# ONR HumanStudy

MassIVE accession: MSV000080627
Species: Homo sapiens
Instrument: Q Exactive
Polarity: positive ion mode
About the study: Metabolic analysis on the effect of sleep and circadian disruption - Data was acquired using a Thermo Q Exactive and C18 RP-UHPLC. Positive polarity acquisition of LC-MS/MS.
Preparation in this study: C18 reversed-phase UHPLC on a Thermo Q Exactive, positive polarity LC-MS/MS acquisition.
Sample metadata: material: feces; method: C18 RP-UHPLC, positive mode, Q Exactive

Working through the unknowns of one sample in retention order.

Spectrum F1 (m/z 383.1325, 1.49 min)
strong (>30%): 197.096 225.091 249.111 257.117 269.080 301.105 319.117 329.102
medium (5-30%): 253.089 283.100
Tentative composition C18H23O9+.
Fragment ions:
- 329.102: C18H17O6+
- 319.117: C17H19O6+
- 301.105: C17H17O5+
- 283.100: C10H19O9+
- 269.080: C16H13O4+
- 257.117: C16H17O3+
- 253.089: C9H17O8+
- 249.111: C14H17O4+
- 225.091: C15H13O2+
- 197.096: C14H13O+

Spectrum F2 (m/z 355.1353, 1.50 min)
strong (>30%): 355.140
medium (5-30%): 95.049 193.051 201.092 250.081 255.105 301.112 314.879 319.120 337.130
Not annotated.

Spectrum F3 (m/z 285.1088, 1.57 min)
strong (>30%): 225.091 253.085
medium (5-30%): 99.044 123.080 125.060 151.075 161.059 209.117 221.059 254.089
Tentative composition C15H18NaO4+.
Fragment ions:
- 253.085: C14H14NaO3+
- 225.091: C15H13O2+
- 209.117: C12H17O3+
- 161.059: C10H9O2+
- 151.075: C9H11O2+
- 125.060: C7H9O2+
- 99.044: C5H7O2+

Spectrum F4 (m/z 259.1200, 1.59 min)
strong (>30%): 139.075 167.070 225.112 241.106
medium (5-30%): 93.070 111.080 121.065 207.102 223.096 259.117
Tentative composition C12H19O6+.
Fragment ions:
- 259.117: C12H19O6+ precursor
- 241.106: C12H17O5+
- 223.096: C12H15O4+
- 167.070: C9H11O3+
- 139.075: C8H11O2+
- 121.065: C8H9O+
- 111.080: C7H11O+
- 93.070: C7H9+

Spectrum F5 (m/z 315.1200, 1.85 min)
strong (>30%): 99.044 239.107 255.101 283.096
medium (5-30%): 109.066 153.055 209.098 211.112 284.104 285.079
Losses from the precursor: CH4O to 283.096, C2H4O2 to 255.101. By mass alone: 109.066 C7H9O+.

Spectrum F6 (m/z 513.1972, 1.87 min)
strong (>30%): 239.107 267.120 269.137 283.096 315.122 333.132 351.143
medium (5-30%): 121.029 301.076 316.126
Tentative composition C24H33O12+.
Fragment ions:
- 351.143: C18H23O7+
- 333.132: C18H21O6+
- 315.122: C18H19O5+
- 301.076: C9H17O11+
- 269.137: C14H21O5+
- 239.107: C16H15O2+
- 121.029: C7H5O2+

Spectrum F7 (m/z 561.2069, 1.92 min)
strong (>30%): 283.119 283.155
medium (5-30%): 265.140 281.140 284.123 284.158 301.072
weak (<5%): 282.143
Ranked ion formulas (unconfirmed): C27H33N2O11+ 0.08.

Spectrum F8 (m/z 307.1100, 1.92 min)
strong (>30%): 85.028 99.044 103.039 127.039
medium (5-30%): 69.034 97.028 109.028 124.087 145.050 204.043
By mass alone: 103.039 C4H7O3+, 85.028 C4H5O2+.

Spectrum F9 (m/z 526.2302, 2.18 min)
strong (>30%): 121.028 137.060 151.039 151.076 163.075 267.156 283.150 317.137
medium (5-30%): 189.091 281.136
C25H36NO11+; most likely C25H32O11 as [M+NH4]+. No structure assigned.
Fragment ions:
- 317.137: C18H21O5+
- 283.150: C22H19+
- 281.136: C15H21O5+
- 189.091: C12H13O2+
- 163.075: C10H11O2+
- 151.076: C9H11O2+
- 151.039: C8H7O3+
- 137.060: C8H9O2+
- 121.028: C7H5O2+
Chance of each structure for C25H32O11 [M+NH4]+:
- 0.07 4,7'-Epoxy-3'-methoxy-4',5,9,9'-lignanetetrol 9'-glucoside, COc1cc(C2Oc3c(O)cc(CCCO)cc3C2COC2OC(CO)C(O)C(O)C2O)ccc1O
- 0.04 COc1cc(CCCO)cc2c1OC(c1ccc(O)c(O)c1)C2COC1OC(CO)C(O)C(O)C1O (in silico)
- 0.04 COc1cc(C2Oc3cc(CCCO)c(OC4OC(CO)C(O)C(O)C4O)cc3C2CO)ccc1O
- 0.85 none of these

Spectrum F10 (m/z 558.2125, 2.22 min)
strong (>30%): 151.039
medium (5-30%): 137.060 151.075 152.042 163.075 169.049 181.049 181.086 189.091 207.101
Ranked ion formulas (unconfirmed): C32H32NO8+ 0.15.

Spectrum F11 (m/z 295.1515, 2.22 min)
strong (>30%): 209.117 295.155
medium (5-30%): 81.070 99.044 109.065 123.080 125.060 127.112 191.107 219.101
By mass alone: 81.070 C6H9+.

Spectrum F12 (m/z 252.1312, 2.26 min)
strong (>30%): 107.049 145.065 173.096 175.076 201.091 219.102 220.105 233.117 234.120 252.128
Not annotated.

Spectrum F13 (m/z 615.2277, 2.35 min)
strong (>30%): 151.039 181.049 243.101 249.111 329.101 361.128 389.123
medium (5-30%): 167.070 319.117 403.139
C28H39O15+; most likely C28H38O15 as [M+H]+. No structure assigned.
Fragment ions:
- 403.139: C21H23O8+
- 389.123: C20H21O8+
- 361.128: C19H21O7+
- 329.101: C18H17O6+
- 319.117: C17H19O6+
- 249.111: C14H17O4+
- 243.101: C15H15O3+
- 181.049: C9H9O4+
- 167.070: C9H11O3+
- 151.039: C8H7O3+

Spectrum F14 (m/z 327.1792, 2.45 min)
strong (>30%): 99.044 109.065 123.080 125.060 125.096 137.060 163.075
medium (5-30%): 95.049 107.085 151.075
Ranked ion formulas (unconfirmed): C17H27O6+ 0.59. Assuming C17H27O6+: peaks explained: 163.075 C10H11O2+, 151.075 C9H11O2+, 137.060 C8H9O2+, 125.060 C7H9O2+, 109.065 C7H9O+, 107.085 C8H11+, 99.044 C5H7O2+, 95.049 C6H7O+. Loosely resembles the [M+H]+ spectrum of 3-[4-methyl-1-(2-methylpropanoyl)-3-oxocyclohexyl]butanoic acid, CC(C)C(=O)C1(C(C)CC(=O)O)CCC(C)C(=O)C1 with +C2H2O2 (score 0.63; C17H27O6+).

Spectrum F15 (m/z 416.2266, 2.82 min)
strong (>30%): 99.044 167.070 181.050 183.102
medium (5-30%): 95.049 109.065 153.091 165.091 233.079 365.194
Unknown.
